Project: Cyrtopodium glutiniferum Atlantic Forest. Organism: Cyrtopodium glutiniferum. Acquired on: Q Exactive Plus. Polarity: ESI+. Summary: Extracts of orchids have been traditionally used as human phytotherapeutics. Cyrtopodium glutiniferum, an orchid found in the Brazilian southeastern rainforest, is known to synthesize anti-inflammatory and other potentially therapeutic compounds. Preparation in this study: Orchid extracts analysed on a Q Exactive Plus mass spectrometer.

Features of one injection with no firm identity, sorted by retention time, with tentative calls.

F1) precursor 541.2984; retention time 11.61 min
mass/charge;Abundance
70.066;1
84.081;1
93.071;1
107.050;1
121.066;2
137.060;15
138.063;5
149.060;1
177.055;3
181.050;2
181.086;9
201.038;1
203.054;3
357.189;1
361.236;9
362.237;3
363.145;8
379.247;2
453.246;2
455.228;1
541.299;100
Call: Ion C26H46NaO10+, likely [M+Na]+ of C26H46O10; structure open.
Peak formulas, by exact mass: 107.050 = C7H7O+; 121.066 = C8H9O+; 137.060 = C8H9O2+; 177.055 = C10H9O3+; 181.050 = C9H9O4+; 181.086 = C10H13O3+; 201.038 = C6H10NaO6+; 203.054 = C6H12NaO6+; 357.189 = C16H30NaO7+; 361.236 = C20H34NaO4+; 379.247 = C20H36NaO5+; 453.246 = C22H38NaO8+ loss of C4H8O2; 455.228 = C21H36NaO9+ loss of C5H10O; 541.299 = C26H46NaO10+ (precursor)

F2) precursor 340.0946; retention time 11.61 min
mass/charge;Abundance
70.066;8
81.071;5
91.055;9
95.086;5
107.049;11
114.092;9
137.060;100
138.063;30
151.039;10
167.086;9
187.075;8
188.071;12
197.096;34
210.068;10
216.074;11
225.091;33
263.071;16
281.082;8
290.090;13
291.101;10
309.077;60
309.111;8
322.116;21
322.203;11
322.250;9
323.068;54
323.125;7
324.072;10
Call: Best ion formula, uncertain: C15H19NO6P+. Another ion of the same compound would help confirm this.
Peak formulas, by exact mass: 81.071 = C6H9+; 91.055 = C7H7+; 95.086 = C7H11+; 107.049 = C7H7O+; 137.060 = C8H9O2+; 151.039 = C8H7O3+; 167.086 = C13H11+; 188.071 = C11H10NO2+; 197.096 = C14H13O+; 263.071 = C13H14NO3P+•; 309.077 = C14H16NO5P+•; 323.068 = C15H16O6P+ loss of NH3

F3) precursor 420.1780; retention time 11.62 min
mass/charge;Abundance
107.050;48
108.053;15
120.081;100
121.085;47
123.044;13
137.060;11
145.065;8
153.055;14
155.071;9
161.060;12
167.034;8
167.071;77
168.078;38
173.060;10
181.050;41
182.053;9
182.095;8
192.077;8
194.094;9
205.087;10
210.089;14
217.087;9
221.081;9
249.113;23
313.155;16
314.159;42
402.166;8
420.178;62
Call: Fragments with one fitting formula: 168.078 C7H10N3O2+, 155.071 C8H11O3+, 153.055 C8H9O3+, 123.044 C7H7O2+, 120.081 C8H10N+, 107.050 C7H7O+. Commonly read as 120.081 (phenylalanine immonium), though other structures fit. Candidate ion formulas, none certain: C20H26N3O7+, score 0.13. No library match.

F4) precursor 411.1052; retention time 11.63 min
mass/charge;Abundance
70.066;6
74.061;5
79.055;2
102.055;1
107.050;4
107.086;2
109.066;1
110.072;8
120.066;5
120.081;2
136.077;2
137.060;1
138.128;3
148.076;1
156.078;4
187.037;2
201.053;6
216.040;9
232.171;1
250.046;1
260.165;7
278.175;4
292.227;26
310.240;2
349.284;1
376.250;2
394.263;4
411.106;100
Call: Fragments with one fitting formula: 156.078 C6H10N3O2+, 138.128 C9H16N+, 136.077 C8H10NO+, 120.081 C8H10N+, 120.066 C4H10NO3+, 110.072 C5H8N3+, 109.066 C7H9O+, 107.086 C8H11+, 107.050 C7H7O+, 102.055 C4H8NO2+, 79.055 C6H7+, 74.061 C3H8NO+. Commonly read as 110.072 (histidine immonium), though other structures fit. No confident formula. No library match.

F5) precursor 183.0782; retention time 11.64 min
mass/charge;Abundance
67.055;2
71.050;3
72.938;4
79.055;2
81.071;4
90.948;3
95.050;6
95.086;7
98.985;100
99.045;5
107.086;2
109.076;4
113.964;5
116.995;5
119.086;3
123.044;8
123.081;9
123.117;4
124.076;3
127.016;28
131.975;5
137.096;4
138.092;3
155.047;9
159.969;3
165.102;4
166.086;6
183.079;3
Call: [M+H]+ of C6H15O4P; best candidate, uncertain: Triethyl phosphate, CCOP(=O)(OCC)OCC. This spectrum alone may not be enough to confirm it.
Ranked candidates for C6H15O4P [M+H]+: Triethyl phosphate, CCOP(=O)(OCC)OCC: 69%; other: 31%
Peak formulas, by exact mass: 95.050 = C6H7O+ loss of H9O3P; 98.985 = H4O4P+ loss of C6H12; 127.016 = C2H8O4P+ loss of C4H8; 155.047 = C4H12O4P+ loss of C2H4; 183.079 = C6H16O4P+ (precursor)

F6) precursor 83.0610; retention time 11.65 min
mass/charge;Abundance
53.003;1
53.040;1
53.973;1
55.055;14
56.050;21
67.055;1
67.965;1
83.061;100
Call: Mass differences fit HCN to 56.050. No confident formula. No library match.

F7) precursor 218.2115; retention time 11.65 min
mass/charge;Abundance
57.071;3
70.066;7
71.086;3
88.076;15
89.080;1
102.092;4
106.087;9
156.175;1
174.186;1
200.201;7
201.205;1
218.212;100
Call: [M+H]+ of C12H27NO2; best candidate, uncertain: 2-[2-hydroxyethyl(octyl)amino]ethanol, CCCCCCCCN(CCO)CCO. Class: Organonitrogen compounds.
Ranked candidates: 2-[2-hydroxyethyl(octyl)amino]ethanol, CCCCCCCCN(CCO)CCO as [M+H]+: 60%; Dodecanoic acid, CCCCCCCCCCCC(=O)O as [M+NH4]+: 7%; other: 33%
Peak formulas, by exact mass: 57.071 = C4H9+; 70.066 = C4H8N+; 71.086 = C5H11+; 88.076 = C4H10NO+; 102.092 = C5H12NO+; 106.087 = C4H12NO2+; 174.186 = C10H24NO+ loss of C2H4O; 200.201 = C12H26NO+ loss of H2O; 218.212 = C12H28NO2+ (precursor)

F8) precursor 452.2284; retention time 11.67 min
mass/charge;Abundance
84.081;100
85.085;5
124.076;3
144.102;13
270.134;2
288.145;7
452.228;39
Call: Ion C23H34NO8+, likely [M+H]+ of C23H33NO8; structure open.
Peak formulas, by exact mass: 84.081 = C5H10N+; 144.102 = C7H14NO2+; 288.145 = C13H22NO6+; 452.228 = C23H34NO8+ (precursor)

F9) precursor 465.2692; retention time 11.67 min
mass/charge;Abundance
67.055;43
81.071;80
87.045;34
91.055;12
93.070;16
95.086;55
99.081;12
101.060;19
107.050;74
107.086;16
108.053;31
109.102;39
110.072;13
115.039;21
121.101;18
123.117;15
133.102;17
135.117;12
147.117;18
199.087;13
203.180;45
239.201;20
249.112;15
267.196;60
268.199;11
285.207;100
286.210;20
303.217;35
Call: Ion C22H41O10+, likely [M+H]+ of C22H40O10; structure open.
Peak formulas, by exact mass: 67.055 = C5H7+; 81.071 = C6H9+; 87.045 = C4H7O2+; 91.055 = C7H7+; 93.070 = C7H9+; 95.086 = C7H11+; 99.081 = C6H11O+; 101.060 = C5H9O2+; 107.050 = C7H7O+; 107.086 = C8H11+; 109.102 = C8H13+; 115.039 = C5H7O3+; 121.101 = C9H13+; 123.117 = C9H15+; 133.102 = C10H13+; 135.117 = C10H15+; 147.117 = C11H15+; 203.180 = C15H23+; 239.201 = C15H27O2+; 249.112 = C14H17O4+; 267.196 = C16H27O3+; 285.207 = C16H29O4+; 303.217 = C16H31O5+

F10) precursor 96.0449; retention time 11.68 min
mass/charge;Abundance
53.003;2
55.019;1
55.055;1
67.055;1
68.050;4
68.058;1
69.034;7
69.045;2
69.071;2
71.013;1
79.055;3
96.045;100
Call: Mass differences fit HCN to 69.034, CO to 68.050. No confident formula. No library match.

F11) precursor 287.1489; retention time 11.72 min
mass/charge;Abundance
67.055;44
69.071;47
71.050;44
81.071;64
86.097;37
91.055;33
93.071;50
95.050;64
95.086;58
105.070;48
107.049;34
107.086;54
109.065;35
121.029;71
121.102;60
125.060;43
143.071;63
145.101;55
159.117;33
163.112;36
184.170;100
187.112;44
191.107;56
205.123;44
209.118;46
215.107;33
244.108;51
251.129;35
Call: Mass differences fit 2 H2O to 251.129, C6H12O6 to 107.086. Fragments with one fitting formula: 143.071 C7H11O3+, 125.060 C7H9O2+, 121.102 C9H13+, 109.065 C7H9O+, 107.086 C8H11+, 107.049 C7H7O+, 105.070 C8H9+, 95.086 C7H11+, 95.050 C6H7O+, 93.071 C7H9+, 91.055 C7H7+, 86.097 C5H12N+, 81.071 C6H9+, 71.050 C4H7O+, 67.055 C5H7+. Commonly read as 91.055 (benzyl or tropylium), 86.097 (leucine or isoleucine immonium), though other structures fit. No confident formula. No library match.

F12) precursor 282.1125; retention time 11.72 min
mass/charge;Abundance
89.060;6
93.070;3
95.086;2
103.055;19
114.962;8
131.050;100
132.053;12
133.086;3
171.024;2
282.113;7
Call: Best ion formula, uncertain: C17H16NO3+.
Peak formulas, by exact mass: 103.055 = C8H7+; 131.050 = C9H7O+; 282.113 = C17H16NO3+ (precursor)

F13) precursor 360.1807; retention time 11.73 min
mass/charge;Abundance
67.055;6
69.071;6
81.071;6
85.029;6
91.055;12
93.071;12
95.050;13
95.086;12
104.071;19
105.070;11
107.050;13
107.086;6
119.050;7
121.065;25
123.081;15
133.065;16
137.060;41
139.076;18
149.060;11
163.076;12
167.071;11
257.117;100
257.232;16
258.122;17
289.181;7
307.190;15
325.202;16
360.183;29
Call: Ion formula C20H26NO5+; adduct and structure open.
Peak formulas, by exact mass: 67.055 = C5H7+; 69.071 = C5H9+; 81.071 = C6H9+; 85.029 = C4H5O2+; 91.055 = C7H7+; 93.071 = C7H9+; 95.050 = C6H7O+; 95.086 = C7H11+; 104.071 = C4H10NO2+; 105.070 = C8H9+; 107.050 = C7H7O+; 107.086 = C8H11+; 119.050 = C8H7O+; 121.065 = C8H9O+; 123.081 = C8H11O+; 133.065 = C9H9O+; 137.060 = C8H9O2+; 139.076 = C8H11O2+; 149.060 = C9H9O2+; 163.076 = C10H11O2+; 167.071 = C9H11O3+; 289.181 = C18H25O3+ loss of C2HNO2; 360.183 = C20H26NO5+ (precursor)

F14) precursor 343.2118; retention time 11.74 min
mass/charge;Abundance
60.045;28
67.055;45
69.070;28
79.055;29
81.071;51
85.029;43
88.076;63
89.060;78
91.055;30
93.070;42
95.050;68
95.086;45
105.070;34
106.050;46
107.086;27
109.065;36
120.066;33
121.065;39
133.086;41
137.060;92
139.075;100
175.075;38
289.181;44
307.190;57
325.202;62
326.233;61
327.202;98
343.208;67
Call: Mass differences fit H2O to 325.202, 3 H2O to 289.181. Fragments with one fitting formula: 133.086 C6H13O3+, 121.065 C8H9O+, 120.066 C4H10NO3+, 109.065 C7H9O+, 107.086 C8H11+, 106.050 C3H8NO3+, 105.070 C8H9+, 95.086 C7H11+, 95.050 C6H7O+, 93.070 C7H9+, 91.055 C7H7+, 89.060 C4H9O2+, 88.076 C4H10NO+, 85.029 C4H5O2+, 81.071 C6H9+, 79.055 C6H7+, 69.070 C5H9+, 60.045 C2H6NO+. Commonly read as 133.086 (polyethylene glycol unit), 91.055 (benzyl or tropylium), 89.060 (polyethylene glycol unit), though other structures fit. No confident formula. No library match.

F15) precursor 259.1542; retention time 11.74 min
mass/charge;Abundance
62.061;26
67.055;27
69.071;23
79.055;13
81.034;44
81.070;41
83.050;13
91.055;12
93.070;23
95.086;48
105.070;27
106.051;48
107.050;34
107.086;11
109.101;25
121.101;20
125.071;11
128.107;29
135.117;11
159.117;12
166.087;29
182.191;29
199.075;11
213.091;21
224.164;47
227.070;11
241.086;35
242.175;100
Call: Best ion formula, uncertain: C13H23O5+. Another ion of the same compound would help confirm this.

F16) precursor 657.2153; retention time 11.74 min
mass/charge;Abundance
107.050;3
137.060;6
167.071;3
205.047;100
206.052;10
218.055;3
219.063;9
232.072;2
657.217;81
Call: Best ion formula, uncertain: C31H38NaO14+.
Peak formulas, by exact mass: 137.060 = C8H9O2+; 205.047 = C9H10NaO4+; 219.063 = C10H12NaO4+; 657.217 = C31H38NaO14+ (precursor)

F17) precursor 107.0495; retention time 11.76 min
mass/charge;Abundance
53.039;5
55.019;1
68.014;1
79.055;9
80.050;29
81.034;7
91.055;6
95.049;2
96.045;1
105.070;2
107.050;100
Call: Ion formula C7H7O+; adduct and structure open. Possibly formed in the source.

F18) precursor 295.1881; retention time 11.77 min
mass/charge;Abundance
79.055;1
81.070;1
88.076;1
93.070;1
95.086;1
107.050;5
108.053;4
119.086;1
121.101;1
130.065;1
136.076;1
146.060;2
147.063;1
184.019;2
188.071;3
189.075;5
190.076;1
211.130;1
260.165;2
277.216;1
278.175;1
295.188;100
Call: Fragments with one fitting formula: 95.086 C7H11+, 93.070 C7H9+, 88.076 C4H10NO+, 81.070 C6H9+, 79.055 C6H7+. No confident formula. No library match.

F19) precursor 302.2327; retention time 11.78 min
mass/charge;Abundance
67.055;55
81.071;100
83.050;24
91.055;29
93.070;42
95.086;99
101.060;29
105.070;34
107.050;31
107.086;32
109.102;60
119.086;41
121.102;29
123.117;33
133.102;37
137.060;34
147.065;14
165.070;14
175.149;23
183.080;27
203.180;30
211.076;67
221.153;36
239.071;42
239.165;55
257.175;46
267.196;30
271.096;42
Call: Best ion formula, uncertain: C16H32NO4+.
Peak formulas, by exact mass: 67.055 = C5H7+; 81.071 = C6H9+; 83.050 = C5H7O+; 91.055 = C7H7+; 93.070 = C7H9+; 95.086 = C7H11+; 101.060 = C5H9O2+; 105.070 = C8H9+; 107.050 = C7H7O+; 107.086 = C8H11+; 109.102 = C8H13+; 119.086 = C9H11+; 121.102 = C9H13+; 123.117 = C9H15+; 133.102 = C10H13+; 137.060 = C8H9O2+; 147.065 = C6H11O4+; 175.149 = C13H19+; 203.180 = C15H23+ loss of CH9NO4; 239.165 = C14H23O3+ loss of C2H9NO; 267.196 = C16H27O3+ loss of H2O + NH3
